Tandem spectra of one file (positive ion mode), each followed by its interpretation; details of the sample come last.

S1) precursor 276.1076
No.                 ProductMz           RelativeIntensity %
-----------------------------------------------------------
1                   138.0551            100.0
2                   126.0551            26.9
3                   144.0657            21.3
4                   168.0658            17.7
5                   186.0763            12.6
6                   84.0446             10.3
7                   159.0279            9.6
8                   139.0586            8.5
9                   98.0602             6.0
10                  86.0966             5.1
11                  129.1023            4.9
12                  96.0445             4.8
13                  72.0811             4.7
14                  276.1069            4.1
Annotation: Likely N-Acetylmuramic Acid, CC(=O)NC1C(O)OC(CO)C(O)C1OC(C)C(=O)O (C11H19NO8, [M+H-H2O]+). Likely class: Organooxygen compounds. Estimated probability 0.75. Observed at 0.4 min.
Fragment ions: 276.1069 = precursor | 186.0763 = C8H12NO4+ (loss of C3H6O3) | 168.0658 = C8H10NO3+ | 159.0279 = C6H7O5+ | 144.0657 = C6H10NO3+ | 138.0551 = C7H8NO2+ | 126.0551 = C6H8NO2+ | 98.0602 = C5H8NO+ | 96.0445 = C5H6NO+ | 86.0966 = C5H12N+ | 84.0446 = C4H6NO+ | 72.0811 = C4H10N+
Candidates, with the chance of each: N-Acetylmuramic Acid, CC(=O)NC1C(O)OC(CO)C(O)C1OC(C)C(=O)O as [M+H-H2O]+ 0.75 | CC(O)=NC1C2OCC(O2)C(O)C1OC(C)C(=O)O as [M+H]+ 0.13 | other 0.12

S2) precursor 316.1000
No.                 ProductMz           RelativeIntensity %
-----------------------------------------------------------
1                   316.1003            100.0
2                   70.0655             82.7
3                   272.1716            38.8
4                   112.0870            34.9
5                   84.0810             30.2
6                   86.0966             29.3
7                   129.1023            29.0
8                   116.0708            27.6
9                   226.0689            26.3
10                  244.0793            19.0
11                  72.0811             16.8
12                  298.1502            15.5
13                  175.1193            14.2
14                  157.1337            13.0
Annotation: [M+Na]+ of C11H19NO8; a weak lead is N-Acetylmuramic Acid, CC(=O)NC1C(O)OC(CO)C(O)C1OC(C)C(=O)O or something close to it. Estimated probability 0.67. Observed at 0.4 min.
Fragment ions: 316.1003 = precursor | 244.0793 = C8H15NNaO6+ (loss of C3H4O2) | 226.0689 = C8H13NNaO5+ (loss of C3H6O3) | 116.0708 = C5H10NO2+ | 86.0966 = C5H12N+ | 84.0810 = C5H10N+ | 72.0811 = C4H10N+ | 70.0655 = C4H8N+
Candidates for C11H19NO8 [M+Na]+, with the chance of each: N-Acetylmuramic Acid, CC(=O)NC1C(O)OC(CO)C(O)C1OC(C)C(=O)O 0.68 | other 0.32

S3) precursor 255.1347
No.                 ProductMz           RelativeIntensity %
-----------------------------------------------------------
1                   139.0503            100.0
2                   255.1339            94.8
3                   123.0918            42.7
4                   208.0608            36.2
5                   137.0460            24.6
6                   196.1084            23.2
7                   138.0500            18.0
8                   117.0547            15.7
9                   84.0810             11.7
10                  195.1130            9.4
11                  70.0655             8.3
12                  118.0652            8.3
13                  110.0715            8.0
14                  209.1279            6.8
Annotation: Best ion formula, uncertain: C12H19N2O4+. This scan alone may not settle the call. Estimated probability 0.65. Observed at 0.4 min.
Fragment ions: 255.1339 = precursor | 209.1279 = C11H17N2O2+ (loss of CH2O2) | 196.1084 = C11H16O3+• | 195.1130 = C10H15N2O2+ (loss of C2H4O2) | 139.0503 = C6H7N2O2+ | 123.0918 = C7H11N2+ | 118.0652 = C8H8N+ | 117.0547 = C5H9O3+ | 84.0810 = C5H10N+ | 70.0655 = C4H8N+

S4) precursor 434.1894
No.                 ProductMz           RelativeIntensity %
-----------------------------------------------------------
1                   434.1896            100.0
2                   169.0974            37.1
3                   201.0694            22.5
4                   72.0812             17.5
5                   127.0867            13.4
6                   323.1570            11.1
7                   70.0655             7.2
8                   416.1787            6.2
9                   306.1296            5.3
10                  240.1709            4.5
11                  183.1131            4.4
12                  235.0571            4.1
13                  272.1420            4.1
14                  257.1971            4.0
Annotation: C17H32N5O4S2+; most likely C17H31N5O4S2 as [M+H]+. No structure assigned. Estimated probability 0.87. Observed at 0.4 min.
Fragment ions: 434.1896 = precursor | 416.1787 = C17H30N5O3S2+ (loss of H2O) | 323.1570 = C12H27N4O2S2+ | 306.1296 = C12H24N3O2S2+ | 272.1420 = C12H22N3O2S+ | 257.1971 = C12H25N4O2+ | 240.1709 = C12H22N3O2+ | 183.1131 = C9H15N2O2+ | 169.0974 = C8H13N2O2+ | 127.0867 = C6H11N2O+ | 72.0812 = C4H10N+ | 70.0655 = C4H8N+

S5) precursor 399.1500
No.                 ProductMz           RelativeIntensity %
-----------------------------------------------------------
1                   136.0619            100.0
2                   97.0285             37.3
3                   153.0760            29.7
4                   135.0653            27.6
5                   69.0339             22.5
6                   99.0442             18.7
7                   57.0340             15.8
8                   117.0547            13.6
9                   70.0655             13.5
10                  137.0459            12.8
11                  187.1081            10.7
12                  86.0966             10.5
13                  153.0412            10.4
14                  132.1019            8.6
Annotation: Fragments with one fitting formula: 117.0547 C5H9O3+, 86.0966 C5H12N+, 70.0655 C4H8N+, 69.0339 C4H5O+, 57.0340 C3H5O+. Observed at 0.4 min.

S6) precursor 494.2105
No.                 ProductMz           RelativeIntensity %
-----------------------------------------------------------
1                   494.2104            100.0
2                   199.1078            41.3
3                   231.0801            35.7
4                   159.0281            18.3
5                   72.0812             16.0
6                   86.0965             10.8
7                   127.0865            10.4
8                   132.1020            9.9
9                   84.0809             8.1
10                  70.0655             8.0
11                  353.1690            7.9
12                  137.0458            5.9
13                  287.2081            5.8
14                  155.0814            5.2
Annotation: Fragments with one fitting formula: 86.0965 C5H12N+, 84.0809 C5H10N+, 72.0812 C4H10N+, 70.0655 C4H8N+. Possible markers: 86.0965 (leucine or isoleucine immonium), 84.0809 (lysine or pipecolate immonium), 70.0655 (proline immonium). Tentative formulas, best first: C27H32N3O4S+, score 0.22. Observed at 0.4 min.

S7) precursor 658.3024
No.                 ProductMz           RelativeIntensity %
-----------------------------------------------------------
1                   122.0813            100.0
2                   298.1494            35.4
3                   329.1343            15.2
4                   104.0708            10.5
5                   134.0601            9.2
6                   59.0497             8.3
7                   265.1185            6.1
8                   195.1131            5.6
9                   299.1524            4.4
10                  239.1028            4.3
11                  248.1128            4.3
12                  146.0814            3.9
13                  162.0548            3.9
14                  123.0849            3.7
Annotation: Fragments with one fitting formula: 122.0813 C4H12NO3+, 104.0708 C4H10NO2+, 59.0497 C3H7O+. Tentative formulas, best first: C26H48N3O16+, score 0.08. Observed at 0.4 min.

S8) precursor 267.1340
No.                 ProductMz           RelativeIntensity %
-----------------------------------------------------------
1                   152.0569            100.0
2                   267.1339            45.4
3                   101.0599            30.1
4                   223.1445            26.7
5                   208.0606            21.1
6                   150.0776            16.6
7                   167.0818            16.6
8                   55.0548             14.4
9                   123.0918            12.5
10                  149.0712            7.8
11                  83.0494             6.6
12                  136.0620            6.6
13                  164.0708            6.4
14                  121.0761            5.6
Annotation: Best ion formula, uncertain: C13H19N2O4+. This spectrum alone may not be enough to confirm it. Estimated probability 0.70. Observed at 0.4 min.
Fragment ions: 267.1339 = precursor | 223.1445 = C12H19N2O2+ (loss of CO2) | 208.0606 = C10H10NO4+ (loss of C3H9N) | 167.0818 = C8H11N2O2+ | 164.0708 = C9H10NO2+ | 149.0712 = C8H9N2O+ | 123.0918 = C7H11N2+ | 121.0761 = C7H9N2+ | 101.0599 = C5H9O2+ | 83.0494 = C5H7O+ | 55.0548 = C4H7+
Candidates for C13H18N2O4 [M+H]+, with the chance of each: 2-(4-aminobutanoylamino)-3-(4-hydroxyphenyl)propanoic acid, NCCCC(=O)NC(Cc1ccc(O)cc1)C(=O)O 0.15 | CC(CC(N)=O)NC(Cc1ccc(O)cc1)C(=O)O 0.05 | other 0.80

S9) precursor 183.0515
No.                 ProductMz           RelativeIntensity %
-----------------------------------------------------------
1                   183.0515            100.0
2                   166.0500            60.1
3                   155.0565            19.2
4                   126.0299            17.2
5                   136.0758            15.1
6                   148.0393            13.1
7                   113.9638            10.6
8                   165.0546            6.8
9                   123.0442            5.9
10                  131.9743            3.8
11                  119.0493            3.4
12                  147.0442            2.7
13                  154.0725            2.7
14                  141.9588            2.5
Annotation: The ion is C6H7N4O3+. Observed at 0.5 min.

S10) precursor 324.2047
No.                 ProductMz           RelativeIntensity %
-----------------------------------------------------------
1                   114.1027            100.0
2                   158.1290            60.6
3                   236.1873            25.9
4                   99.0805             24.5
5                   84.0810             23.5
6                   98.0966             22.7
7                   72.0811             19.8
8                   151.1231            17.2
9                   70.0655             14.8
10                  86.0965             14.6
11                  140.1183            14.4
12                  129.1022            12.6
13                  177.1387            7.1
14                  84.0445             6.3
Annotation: Fragments with one fitting formula: 151.1231 C9H15N2+, 98.0966 C6H12N+, 86.0965 C5H12N+, 84.0810 C5H10N+, 84.0445 C4H6NO+, 72.0811 C4H10N+, 70.0655 C4H8N+. Possible markers: 84.0810 (lysine or pipecolate immonium). Observed at 0.5 min.

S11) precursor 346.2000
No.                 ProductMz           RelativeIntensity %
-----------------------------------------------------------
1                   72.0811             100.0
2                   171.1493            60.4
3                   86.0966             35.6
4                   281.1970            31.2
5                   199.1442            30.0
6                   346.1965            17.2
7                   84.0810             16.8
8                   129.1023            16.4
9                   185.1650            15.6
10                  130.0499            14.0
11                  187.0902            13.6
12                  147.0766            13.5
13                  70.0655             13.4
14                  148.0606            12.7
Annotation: [M+H]+ of C15H27N3O6; a weak lead is Val-Val-Glu, CC(C)C(N)C(=O)NC(C(=O)NC(CCC(=O)O)C(=O)O)C(C)C or something close to it. Estimated probability 0.51. Observed at 0.5 min.
Fragment ions: 346.1965 = precursor | 199.1442 = C10H19N2O2+ | 185.1650 = C10H21N2O+ | 171.1493 = C9H19N2O+ | 148.0606 = C5H10NO4+ | 147.0766 = C5H11N2O3+ | 130.0499 = C5H8NO3+ | 129.1023 = C6H13N2O+ | 86.0966 = C5H12N+ | 84.0810 = C5H10N+ | 72.0811 = C4H10N+ | 70.0655 = C4H8N+

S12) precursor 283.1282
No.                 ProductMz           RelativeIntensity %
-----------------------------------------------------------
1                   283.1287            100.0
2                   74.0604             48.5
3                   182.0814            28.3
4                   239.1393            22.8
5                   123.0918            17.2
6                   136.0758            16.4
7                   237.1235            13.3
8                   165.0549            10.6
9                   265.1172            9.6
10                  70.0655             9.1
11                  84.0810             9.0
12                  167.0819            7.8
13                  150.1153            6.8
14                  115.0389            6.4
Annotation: [M+H]+ of C13H18N2O5; probably Thr-Tyr, CC(O)C(N)C(=O)NC(Cc1ccc(O)cc1)C(=O)O or a near isomer. Estimated probability 0.74. Observed at 0.5 min.
Fragment ions: 283.1287 = precursor | 265.1172 = C13H17N2O4+ (loss of H2O) | 239.1393 = C12H19N2O3+ (loss of CO2) | 237.1235 = C12H17N2O3+ (loss of CH2O2) | 182.0814 = C9H12NO3+ | 167.0819 = C8H11N2O2+ | 165.0549 = C9H9O3+ | 150.1153 = C9H14N2+• | 136.0758 = C8H10NO+ | 123.0918 = C7H11N2+ | 115.0389 = C5H7O3+ | 84.0810 = C5H10N+ | 74.0604 = C3H8NO+ | 70.0655 = C4H8N+
Candidates for C13H18N2O5 [M+H]+, with the chance of each: Thr-Tyr, CC(O)C(N)C(=O)NC(Cc1ccc(O)cc1)C(=O)O 0.74 | other 0.26

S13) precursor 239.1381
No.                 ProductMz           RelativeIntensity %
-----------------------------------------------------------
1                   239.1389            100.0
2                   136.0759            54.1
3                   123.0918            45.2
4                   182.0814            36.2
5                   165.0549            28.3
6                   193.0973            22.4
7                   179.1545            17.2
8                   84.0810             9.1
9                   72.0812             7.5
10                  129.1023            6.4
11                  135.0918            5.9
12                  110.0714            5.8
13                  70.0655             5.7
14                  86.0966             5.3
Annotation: [M+H]+ of C12H18N2O3; a weak lead is NCCCNC(Cc1ccc(O)cc1)C(=O)O or something close to it. Estimated probability 0.50. Observed at 0.5 min.
Fragment ions: 239.1389 = precursor | 193.0973 = C10H13N2O2+ (loss of C2H6O) | 182.0814 = C9H12NO3+ (loss of C3H7N) | 165.0549 = C9H9O3+ (loss of C3H10N2) | 136.0759 = C8H10NO+ | 135.0918 = C8H11N2+ | 129.1023 = C6H13N2O+ | 123.0918 = C7H11N2+ | 86.0966 = C5H12N+ | 84.0810 = C5H10N+ | 72.0812 = C4H10N+ | 70.0655 = C4H8N+
Candidates for C12H18N2O3 [M+H]+, with the chance of each: NCCCNC(Cc1ccc(O)cc1)C(=O)O 0.38 | other 0.62

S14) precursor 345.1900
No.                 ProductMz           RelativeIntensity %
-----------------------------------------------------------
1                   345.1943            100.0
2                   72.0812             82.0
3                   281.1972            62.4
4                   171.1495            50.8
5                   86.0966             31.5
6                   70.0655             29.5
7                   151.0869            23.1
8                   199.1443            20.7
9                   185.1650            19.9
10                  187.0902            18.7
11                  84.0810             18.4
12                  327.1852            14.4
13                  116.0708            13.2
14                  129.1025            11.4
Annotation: Fragments with one fitting formula: 116.0708 C5H10NO2+, 86.0966 C5H12N+, 84.0810 C5H10N+, 72.0812 C4H10N+, 70.0655 C4H8N+. Possible markers: 86.0966 (leucine or isoleucine immonium), 84.0810 (lysine or pipecolate immonium), 70.0655 (proline immonium). Observed at 0.5 min.

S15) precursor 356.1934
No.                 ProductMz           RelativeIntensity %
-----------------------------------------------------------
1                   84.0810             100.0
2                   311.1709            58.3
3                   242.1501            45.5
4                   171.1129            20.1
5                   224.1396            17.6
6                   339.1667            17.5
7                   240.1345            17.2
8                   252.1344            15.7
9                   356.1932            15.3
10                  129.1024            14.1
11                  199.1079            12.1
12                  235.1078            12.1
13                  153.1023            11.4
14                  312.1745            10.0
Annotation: Best ion formula, uncertain: C15H26N5O5+. This scan alone may not settle the call. Estimated probability 0.52. Observed at 0.5 min.
Fragment ions: 356.1932 = precursor | 339.1667 = C15H23N4O5+ (loss of NH3) | 311.1709 = C14H23N4O4+ (loss of CH3NO) | 252.1344 = C12H18N3O3+ | 242.1501 = C11H20N3O3+ | 240.1345 = C11H18N3O3+ | 235.1078 = C12H15N2O3+ | 224.1396 = C11H18N3O2+ | 199.1079 = C9H15N2O3+ | 171.1129 = C8H15N2O2+ | 153.1023 = C8H13N2O+ | 129.1024 = C6H13N2O+ | 84.0810 = C5H10N+

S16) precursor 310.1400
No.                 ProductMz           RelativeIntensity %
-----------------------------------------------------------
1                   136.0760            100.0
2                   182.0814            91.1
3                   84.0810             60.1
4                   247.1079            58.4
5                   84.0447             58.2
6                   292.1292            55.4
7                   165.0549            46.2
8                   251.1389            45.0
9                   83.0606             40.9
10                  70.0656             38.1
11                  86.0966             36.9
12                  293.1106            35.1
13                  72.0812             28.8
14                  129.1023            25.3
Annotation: [M+H]+ of C14H19N3O5; probably Gln-Tyr, NC(=O)CCC(N)C(=O)NC(Cc1ccc(O)cc1)C(=O)O or a near isomer. Estimated probability 0.71. Observed at 0.5 min.
Fragment ions: 292.1292 = C14H18N3O4+ (loss of H2O) | 251.1389 = C13H19N2O3+ (loss of CHNO2) | 247.1079 = C13H15N2O3+ (loss of CH5NO2) | 182.0814 = C9H12NO3+ | 165.0549 = C9H9O3+ | 136.0760 = C8H10NO+ | 129.1023 = C6H13N2O+ | 86.0966 = C5H12N+ | 84.0810 = C5H10N+ | 84.0447 = C4H6NO+ | 83.0606 = C4H7N2+ | 72.0812 = C4H10N+ | 70.0656 = C4H8N+
Candidates for C14H19N3O5 [M+H]+, with the chance of each: Gln-Tyr, NC(=O)CCC(N)C(=O)NC(Cc1ccc(O)cc1)C(=O)O 0.71 | NC(=O)CCC(N)C(=O)OC(=O)C(N)Cc1ccc(O)cc1 0.04 | other 0.25

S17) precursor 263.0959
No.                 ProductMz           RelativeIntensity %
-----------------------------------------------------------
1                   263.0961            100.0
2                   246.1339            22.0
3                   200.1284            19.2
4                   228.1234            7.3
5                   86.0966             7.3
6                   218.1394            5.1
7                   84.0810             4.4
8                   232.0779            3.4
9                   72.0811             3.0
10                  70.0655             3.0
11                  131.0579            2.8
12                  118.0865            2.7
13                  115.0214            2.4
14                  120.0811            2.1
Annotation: Best ion formula, uncertain: C12H15N4OS+. This scan alone may not settle the call. Observed at 0.5 min.

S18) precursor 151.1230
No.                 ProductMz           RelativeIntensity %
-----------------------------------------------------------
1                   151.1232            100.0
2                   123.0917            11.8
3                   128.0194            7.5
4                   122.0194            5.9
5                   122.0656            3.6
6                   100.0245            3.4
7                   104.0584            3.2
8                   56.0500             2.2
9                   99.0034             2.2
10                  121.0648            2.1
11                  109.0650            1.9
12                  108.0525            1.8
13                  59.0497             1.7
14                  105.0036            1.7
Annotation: The ion is C9H15N2+. Observed at 0.5 min.

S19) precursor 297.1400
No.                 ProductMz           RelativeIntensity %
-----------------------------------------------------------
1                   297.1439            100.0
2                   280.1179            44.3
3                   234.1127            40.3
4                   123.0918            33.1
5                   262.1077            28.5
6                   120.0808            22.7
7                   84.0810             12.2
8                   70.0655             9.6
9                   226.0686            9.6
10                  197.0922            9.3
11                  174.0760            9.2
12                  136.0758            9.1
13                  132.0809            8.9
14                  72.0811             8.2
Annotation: Fragments with one fitting formula: 132.0809 C9H10N+, 123.0918 C7H11N2+, 120.0808 C8H10N+, 84.0810 C5H10N+, 72.0811 C4H10N+, 70.0655 C4H8N+. Possible markers: 120.0808 (phenylalanine immonium), 84.0810 (lysine or pipecolate immonium), 70.0655 (proline immonium). Observed at 0.5 min.

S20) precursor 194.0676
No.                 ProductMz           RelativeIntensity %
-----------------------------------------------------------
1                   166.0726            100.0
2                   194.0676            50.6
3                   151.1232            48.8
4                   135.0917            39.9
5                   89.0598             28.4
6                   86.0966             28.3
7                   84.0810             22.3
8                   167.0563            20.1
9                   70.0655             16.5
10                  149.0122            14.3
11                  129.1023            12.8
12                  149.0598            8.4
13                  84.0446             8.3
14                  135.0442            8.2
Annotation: Best ion formula, uncertain: C7H8N5O2+. Observed at 0.5 min.

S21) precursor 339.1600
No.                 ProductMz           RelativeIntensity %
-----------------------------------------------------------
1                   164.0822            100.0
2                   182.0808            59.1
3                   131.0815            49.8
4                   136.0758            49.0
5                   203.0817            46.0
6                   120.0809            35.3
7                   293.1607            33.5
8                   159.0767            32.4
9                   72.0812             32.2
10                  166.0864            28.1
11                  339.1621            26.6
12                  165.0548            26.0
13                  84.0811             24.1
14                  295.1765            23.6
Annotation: Fragments with one fitting formula: 120.0809 C8H10N+, 84.0811 C5H10N+, 72.0812 C4H10N+. Possible markers: 120.0809 (phenylalanine immonium), 84.0811 (lysine or pipecolate immonium). Observed at 0.6 min.

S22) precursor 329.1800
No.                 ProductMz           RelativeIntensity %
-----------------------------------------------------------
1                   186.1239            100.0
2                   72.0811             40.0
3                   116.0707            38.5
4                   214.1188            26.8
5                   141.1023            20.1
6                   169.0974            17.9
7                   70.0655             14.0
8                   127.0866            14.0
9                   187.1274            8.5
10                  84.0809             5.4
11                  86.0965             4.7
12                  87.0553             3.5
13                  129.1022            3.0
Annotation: [M+H]+ of C14H24N4O5; a weak lead is Asn-Val-Pro, CC(C)C(NC(=O)C(N)CC(N)=O)C(=O)N1CCCC1C(=O)O or something close to it. Estimated probability 0.61. Observed at 0.6 min.
Fragment ions: 214.1188 = C9H16N3O3+ | 186.1239 = C8H16N3O2+ | 169.0974 = C8H13N2O2+ | 141.1023 = C7H13N2O+ | 127.0866 = C6H11N2O+ | 116.0707 = C5H10NO2+ | 86.0965 = C5H12N+ | 84.0809 = C5H10N+ | 72.0811 = C4H10N+ | 70.0655 = C4H8N+
Candidates for C14H24N4O5 [M+H]+, with the chance of each: Asn-Val-Pro, CC(C)C(NC(=O)C(N)CC(N)=O)C(=O)N1CCCC1C(=O)O 0.61 | other 0.39

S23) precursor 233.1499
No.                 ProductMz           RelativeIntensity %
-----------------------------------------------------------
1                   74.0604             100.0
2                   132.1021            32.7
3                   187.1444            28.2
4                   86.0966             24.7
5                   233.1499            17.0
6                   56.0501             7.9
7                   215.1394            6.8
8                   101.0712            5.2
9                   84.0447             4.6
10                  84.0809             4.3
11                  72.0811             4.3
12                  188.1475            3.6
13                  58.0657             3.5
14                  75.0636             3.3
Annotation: C10H21N2O4+; most likely C10H20N2O4 as [M+H]+. No structure assigned. Estimated probability 0.97. Observed at 0.6 min.
Fragment ions: 233.1499 = precursor | 215.1394 = C10H19N2O3+ (loss of H2O) | 187.1444 = C9H19N2O2+ (loss of CH2O2) | 132.1021 = C6H14NO2+ | 101.0712 = C4H9N2O+ | 86.0966 = C5H12N+ | 84.0809 = C5H10N+ | 84.0447 = C4H6NO+ | 74.0604 = C3H8NO+ | 72.0811 = C4H10N+ | 56.0501 = C3H6N+
Candidates for C10H20N2O4 [M+H]+, with the chance of each: Threonylleucine, CC(C)CC(NC(=O)C(N)C(C)O)C(=O)O 0.30 | Thr-Ile, CCC(C)C(NC(=O)C(N)C(C)O)C(=O)O 0.10 | other 0.60

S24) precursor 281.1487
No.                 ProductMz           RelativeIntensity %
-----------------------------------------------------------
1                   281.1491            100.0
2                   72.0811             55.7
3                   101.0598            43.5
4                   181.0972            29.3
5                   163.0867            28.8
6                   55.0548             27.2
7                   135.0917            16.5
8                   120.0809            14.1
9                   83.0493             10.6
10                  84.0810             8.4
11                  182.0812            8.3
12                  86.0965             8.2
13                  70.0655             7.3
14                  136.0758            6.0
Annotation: Best ion formula, uncertain: C14H21N2O4+. This scan alone may not settle the call. Estimated probability 0.72. Observed at 0.6 min.
Fragment ions: 281.1491 = precursor | 182.0812 = C9H12NO3+ (loss of C5H9NO) | 181.0972 = C9H13N2O2+ | 163.0867 = C9H11N2O+ | 136.0758 = C8H10NO+ | 135.0917 = C8H11N2+ | 120.0809 = C8H10N+ | 101.0598 = C5H9O2+ | 86.0965 = C5H12N+ | 84.0810 = C5H10N+ | 83.0493 = C5H7O+ | 72.0811 = C4H10N+ | 70.0655 = C4H8N+ | 55.0548 = C4H7+
Candidates for C14H20N2O4 [M+H]+, with the chance of each: Val-Tyr, CC(C)C(N)C(=O)NC(Cc1ccc(O)cc1)C(=O)O 0.09 | CCCC(N)C(=O)NC(Cc1ccc(O)cc1)C(=O)O 0.04 | other 0.87

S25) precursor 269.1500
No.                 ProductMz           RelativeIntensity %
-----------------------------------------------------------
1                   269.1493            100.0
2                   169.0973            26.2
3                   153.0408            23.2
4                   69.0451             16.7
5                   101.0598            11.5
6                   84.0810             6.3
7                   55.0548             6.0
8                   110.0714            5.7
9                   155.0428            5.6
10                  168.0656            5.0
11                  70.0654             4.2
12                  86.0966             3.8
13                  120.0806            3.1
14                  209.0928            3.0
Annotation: Best ion formula, uncertain: C13H21N2O4+. This spectrum alone may not be enough to confirm it. Estimated probability 0.55. Observed at 0.6 min.
Fragment ions: 269.1493 = precursor | 209.0928 = C10H13N2O3+ (loss of C3H8O) | 169.0973 = C8H13N2O2+ | 168.0656 = C8H10NO3+ | 120.0806 = C8H10N+ | 101.0598 = C5H9O2+ | 86.0966 = C5H12N+ | 84.0810 = C5H10N+ | 70.0654 = C4H8N+ | 69.0451 = C3H5N2+ | 55.0548 = C4H7+

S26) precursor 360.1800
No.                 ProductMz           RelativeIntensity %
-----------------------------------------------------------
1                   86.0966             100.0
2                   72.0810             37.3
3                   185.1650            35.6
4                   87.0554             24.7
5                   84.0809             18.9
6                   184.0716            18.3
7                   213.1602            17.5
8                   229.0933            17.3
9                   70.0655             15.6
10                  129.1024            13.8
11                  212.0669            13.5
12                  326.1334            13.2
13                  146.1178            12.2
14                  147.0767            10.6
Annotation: Fragments with one fitting formula: 87.0554 C3H7N2O+, 86.0966 C5H12N+, 84.0809 C5H10N+, 72.0810 C4H10N+, 70.0655 C4H8N+. Possible markers: 84.0809 (lysine or pipecolate immonium), 70.0655 (proline immonium). Observed at 0.6 min.

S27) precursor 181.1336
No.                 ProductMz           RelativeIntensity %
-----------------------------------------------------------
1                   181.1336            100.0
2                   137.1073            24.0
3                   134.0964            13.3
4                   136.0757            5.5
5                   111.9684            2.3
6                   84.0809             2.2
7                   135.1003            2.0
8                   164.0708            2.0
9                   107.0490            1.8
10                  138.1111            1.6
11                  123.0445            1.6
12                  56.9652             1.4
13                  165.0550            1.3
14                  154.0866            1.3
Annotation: Best ion formula, uncertain: C10H17N2O+. Estimated probability 0.76. Observed at 0.6 min.
Fragment ions: 181.1336 = precursor | 137.1073 = C8H13N2+ (loss of C2H4O) | 136.0757 = C8H10NO+ (loss of C2H7N) | 134.0964 = C9H12N+ (loss of CH5NO) | 107.0490 = C7H7O+ (loss of C3H10N2) | 84.0809 = C5H10N+ (loss of C5H7NO)

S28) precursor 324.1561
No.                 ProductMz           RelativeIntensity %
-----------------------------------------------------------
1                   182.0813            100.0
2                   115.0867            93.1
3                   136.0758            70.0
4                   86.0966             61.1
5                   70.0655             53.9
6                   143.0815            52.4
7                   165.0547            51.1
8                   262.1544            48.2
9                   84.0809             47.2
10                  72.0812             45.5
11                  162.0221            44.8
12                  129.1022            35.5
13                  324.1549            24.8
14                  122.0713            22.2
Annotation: [M+H]+ of C15H21N3O5; a weak lead is Ala-Ala-Tyr, CC(N)C(=O)NC(C)C(=O)NC(Cc1ccc(O)cc1)C(=O)O or something close to it. Estimated probability 0.58. Observed at 0.6 min.
Fragment ions: 324.1549 = precursor | 262.1544 = C14H20N3O2+ (loss of CH2O3) | 182.0813 = C9H12NO3+ | 165.0547 = C9H9O3+ | 143.0815 = C6H11N2O2+ | 136.0758 = C8H10NO+ | 129.1022 = C6H13N2O+ | 122.0713 = C6H8N3+ | 115.0867 = C5H11N2O+ | 86.0966 = C5H12N+ | 84.0809 = C5H10N+ | 72.0812 = C4H10N+ | 70.0655 = C4H8N+
Candidates for C15H21N3O5 [M+H]+, with the chance of each: Ala-Ala-Tyr, CC(N)C(=O)NC(C)C(=O)NC(Cc1ccc(O)cc1)C(=O)O 0.58 | other 0.42

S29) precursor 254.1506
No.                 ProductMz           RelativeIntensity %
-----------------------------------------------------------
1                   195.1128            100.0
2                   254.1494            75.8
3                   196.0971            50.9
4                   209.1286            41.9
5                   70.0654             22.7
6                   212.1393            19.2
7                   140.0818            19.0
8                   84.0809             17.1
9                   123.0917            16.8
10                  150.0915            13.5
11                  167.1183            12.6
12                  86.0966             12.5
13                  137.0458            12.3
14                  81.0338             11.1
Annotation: C12H20N3O3+; most likely C12H19N3O3 as [M+H]+. No structure assigned. This scan alone may not settle the call. Estimated probability 0.72. Observed at 0.6 min.
Fragment ions: 254.1494 = precursor | 212.1393 = C10H18N3O2+ (loss of C2H2O) | 209.1286 = C11H17N2O2+ (loss of CH3NO) | 196.0971 = C10H14NO3+ (loss of C2H6N2) | 195.1128 = C10H15N2O2+ (loss of C2H5NO) | 167.1183 = C9H15N2O+ (loss of C3H5NO2) | 150.0915 = C9H12NO+ | 140.0818 = C6H10N3O+ | 123.0917 = C7H11N2+ | 86.0966 = C5H12N+ | 84.0809 = C5H10N+ | 81.0338 = C5H5O+ | 70.0654 = C4H8N+

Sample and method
Organism or sample type: Rattus norvegicus
Acquired on: Q Exactive
Material: feces
Project: ONR RatStudy
Repository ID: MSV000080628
